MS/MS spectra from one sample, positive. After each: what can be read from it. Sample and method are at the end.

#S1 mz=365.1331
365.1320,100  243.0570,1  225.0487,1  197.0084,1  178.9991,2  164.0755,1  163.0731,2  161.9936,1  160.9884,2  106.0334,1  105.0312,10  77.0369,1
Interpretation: [M+Na]+ of C20H22O5; a weak lead is Di(propylene glycol) dibenzoate, CC(COCC(C)OC(=O)c1ccccc1)OC(=O)c1ccccc1 or something close to it. A better scan would help confirm this. Retention 397 s.
Chance of each structure for C20H22O5 [M+Na]+: Di(propylene glycol) dibenzoate, CC(COCC(C)OC(=O)c1ccccc1)OC(=O)c1ccccc1 (33%); 2-(2-benzoyloxypropoxy)propyl benzoate, CC(COC(=O)c1ccccc1)OCC(C)OC(=O)c1ccccc1 (8%); none of these (59%)
Peak formulas, by exact mass: 105.0312 = C5H6NaO+; 163.0731 = C8H12NaO2+

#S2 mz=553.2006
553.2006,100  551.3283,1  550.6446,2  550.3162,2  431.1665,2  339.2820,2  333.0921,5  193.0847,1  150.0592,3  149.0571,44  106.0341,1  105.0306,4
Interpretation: Tentative composition C28H34NaO10+. A better scan would help confirm this. Retention 404 s.
Chance of each structure for C28H34O10 [M+Na]+: bis[2-(2-benzoyloxyethoxy)ethyl] hexanedioate, O=C(CCCCC(=O)OCCOCCOC(=O)c1ccccc1)OCCOCCOC(=O)c1ccccc1 (34%); none of these (66%)
Peak formulas, by exact mass: 105.0306 = C5H6NaO+; 149.0571 = C7H10NaO2+; 333.0921 = C15H18NaO7+; 553.2006 = precursor

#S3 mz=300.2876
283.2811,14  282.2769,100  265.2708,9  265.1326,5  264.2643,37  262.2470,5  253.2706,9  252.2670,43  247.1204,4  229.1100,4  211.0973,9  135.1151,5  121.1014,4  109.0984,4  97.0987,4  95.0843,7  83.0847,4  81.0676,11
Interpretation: Tentative composition C18H38NO2+. A better scan would help confirm this. Retention 368 s.
Chance of each structure for C18H37NO2 [M+H]+: 2-[dimethyl(tetradecyl)azaniumyl]acetate, CCCCCCCCCCCCCC[N+](C)(C)CC(=O)[O-] (21%); none of these (79%)
Peak formulas, by exact mass: 83.0847 = C6H11+; 95.0843 = C7H11+; 121.1014 = C9H13+ (C9H25NO2 lost); 252.2670 = C17H34N+ (CH4O2 lost); 282.2769 = C18H36NO+ (H2O lost)

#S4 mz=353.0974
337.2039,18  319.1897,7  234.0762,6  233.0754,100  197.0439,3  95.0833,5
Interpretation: Tentative composition C18H18NaO6+. A better scan would help confirm this. Some main peaks are unassigned, so the spectrum may be mixed. Retention 374 s.

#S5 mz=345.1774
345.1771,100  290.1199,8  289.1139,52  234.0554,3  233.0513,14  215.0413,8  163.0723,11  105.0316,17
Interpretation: Tentative composition C15H31NaO5P+. This ion alone may not settle the call. Retention 389 s.

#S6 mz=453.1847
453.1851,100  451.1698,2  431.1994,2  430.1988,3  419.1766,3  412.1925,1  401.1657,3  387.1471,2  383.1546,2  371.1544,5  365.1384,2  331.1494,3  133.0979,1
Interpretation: Tentative composition C24H30NaO7+. A better scan would help confirm this. Retention 403 s.

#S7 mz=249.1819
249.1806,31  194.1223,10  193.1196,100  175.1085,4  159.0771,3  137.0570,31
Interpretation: Precursor loses C4H8 to 193.1196. Ranked ion formulas (unconfirmed): C11H25N2O4+ 0.47. Retention 395 s.

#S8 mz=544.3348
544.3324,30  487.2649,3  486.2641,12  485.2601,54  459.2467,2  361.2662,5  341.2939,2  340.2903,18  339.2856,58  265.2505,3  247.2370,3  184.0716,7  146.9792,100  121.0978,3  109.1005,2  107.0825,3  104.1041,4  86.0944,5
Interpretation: Composition C26H52NNaO7P+; not identified further. Retention 394 s.

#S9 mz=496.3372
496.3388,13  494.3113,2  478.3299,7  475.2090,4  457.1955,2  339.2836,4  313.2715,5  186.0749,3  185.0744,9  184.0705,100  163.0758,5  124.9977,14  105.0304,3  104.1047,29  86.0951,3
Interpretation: Tentative composition C24H51NO7P+. This ion alone may not settle the call. Retention 391 s.

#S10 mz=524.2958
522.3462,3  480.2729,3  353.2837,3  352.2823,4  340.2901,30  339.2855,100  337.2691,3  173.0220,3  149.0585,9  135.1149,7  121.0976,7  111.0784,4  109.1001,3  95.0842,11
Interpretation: Tentative composition C24H47NO9P+. Likely class: Glycerophospholipids. Retention 388 s.
Peak formulas, by exact mass: 95.0842 = C7H11+; 149.0585 = C9H9O2+; 352.2823 = C21H38NO3+ (C3H9O6P lost)

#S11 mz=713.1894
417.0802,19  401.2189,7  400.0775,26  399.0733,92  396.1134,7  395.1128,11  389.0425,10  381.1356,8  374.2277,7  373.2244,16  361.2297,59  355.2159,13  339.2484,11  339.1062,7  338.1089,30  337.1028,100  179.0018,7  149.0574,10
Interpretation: Ranked ion formulas (unconfirmed): C23H41N2O21S+ 0.10. Retention 365 s.

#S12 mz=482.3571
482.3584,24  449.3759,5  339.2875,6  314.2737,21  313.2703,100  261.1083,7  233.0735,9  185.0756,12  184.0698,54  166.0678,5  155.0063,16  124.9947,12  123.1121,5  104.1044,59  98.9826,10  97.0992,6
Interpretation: Composition C24H53NO6P+; not identified further. A better scan would help confirm this. Retention 401 s.

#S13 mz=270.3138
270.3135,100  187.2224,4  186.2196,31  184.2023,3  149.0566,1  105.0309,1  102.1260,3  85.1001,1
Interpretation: Composition C18H40N+; not identified further. A better scan would help confirm this. Retention 369 s.

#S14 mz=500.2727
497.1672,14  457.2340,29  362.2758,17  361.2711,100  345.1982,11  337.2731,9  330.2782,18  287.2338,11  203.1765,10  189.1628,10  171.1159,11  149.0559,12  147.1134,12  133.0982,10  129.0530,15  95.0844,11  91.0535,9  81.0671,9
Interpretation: Ion C23H44NNaO7P+, likely [M+Na]+ of C23H44NO7P; structure open. Likely class: Glycerophospholipids. A better scan would help confirm this. Retention 377 s.
Peak formulas, by exact mass: 149.0559 = C7H10NaO2+; 287.2338 = C18H32NaO+; 361.2711 = C21H38NaO3+ (C2H6NO4P lost); 457.2340 = C21H39NaO7P+ (C2H5N lost)

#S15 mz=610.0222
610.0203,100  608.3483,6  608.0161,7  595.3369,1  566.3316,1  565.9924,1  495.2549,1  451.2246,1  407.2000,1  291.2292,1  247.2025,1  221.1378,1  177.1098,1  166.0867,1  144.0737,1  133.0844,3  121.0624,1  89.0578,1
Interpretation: Unassigned. Retention 413 s.

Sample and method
Organism: Homo sapiens
MS platform: maXis
Sample metadata: treatment: before probiotic supplement; method: C18 RP-UHPLC, positive, Bruker maXis Impact; clinical group: pregnant; material: vaginal swab
Project: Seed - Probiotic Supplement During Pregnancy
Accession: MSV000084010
